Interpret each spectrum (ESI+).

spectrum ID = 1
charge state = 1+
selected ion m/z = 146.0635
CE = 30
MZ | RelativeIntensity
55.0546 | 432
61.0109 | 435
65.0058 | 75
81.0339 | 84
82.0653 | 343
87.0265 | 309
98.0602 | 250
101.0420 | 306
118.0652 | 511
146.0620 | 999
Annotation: Losses from the precursor: CH3NO to 101.0420, CH4S to 98.0602. Fragments with one fitting formula: 98.0602 C5H8NO+, 82.0653 C5H8N+, 55.0546 C4H7+. tR 64 s.

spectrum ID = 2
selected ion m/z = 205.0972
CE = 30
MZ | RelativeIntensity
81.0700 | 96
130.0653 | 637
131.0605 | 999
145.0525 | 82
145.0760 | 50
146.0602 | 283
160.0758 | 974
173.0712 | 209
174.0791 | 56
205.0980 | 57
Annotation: Tentatively 2-(1-methoxyindol-3-yl)acetamide, COn1cc(CC(N)=O)c2ccccc21 (C11H12N2O2, [M+H]+). Estimated probability 0.53. tR 66 s.
Annotated peaks: m/z 81.0700 C6H9+; m/z 130.0653 C9H8N+ (C2H5NO2 lost); m/z 131.0605 C8H7N2+ (C3H6O2 lost); m/z 145.0760 C9H9N2+ (C2H4O2 lost); m/z 146.0602 C9H8NO+ (C2H5NO lost); m/z 160.0758 C10H10NO+ (CH3NO lost); m/z 173.0712 C10H9N2O+ (CH4O lost); m/z 205.0980 C11H13N2O2+ (precursor)
Possible structures for C11H12N2O2 [M+H]+ (probability): 53% 2-(1-methoxyindol-3-yl)acetamide, COn1cc(CC(N)=O)c2ccccc21; 12% 2-(1H-indol-3-yl)-N-methoxyacetamide, CONC(=O)Cc1c[nH]c2ccccc12; 35% something else

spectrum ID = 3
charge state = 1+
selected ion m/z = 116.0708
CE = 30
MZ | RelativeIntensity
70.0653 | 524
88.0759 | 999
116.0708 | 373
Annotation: Likely formula C5H9NO2 ([M+H]+, ion C5H10NO2+). Estimated probability 0.82. tR 70 s.
Annotated peaks: m/z 70.0653 C4H8N+ (CH2O2 lost); m/z 88.0759 C4H10NO+ (CO lost); m/z 116.0708 C5H10NO2+ (precursor)
Possible structures for C5H9NO2 [M+H]+ (probability): 14% N-Formylmorpholine, O=CN1CCOCC1; 4% (2-ethylaziridin-1-yl) formate, CCC1CN1OC=O; 82% something else

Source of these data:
Organism: Arabidopsis thaliana
MS platform: Thermo Q Exactive HF hybrid Orbitrap
Method: HILIC amide, positive mode
Material: plant tissue
Study: Arabidopsis Nit1 knockout metabolomics
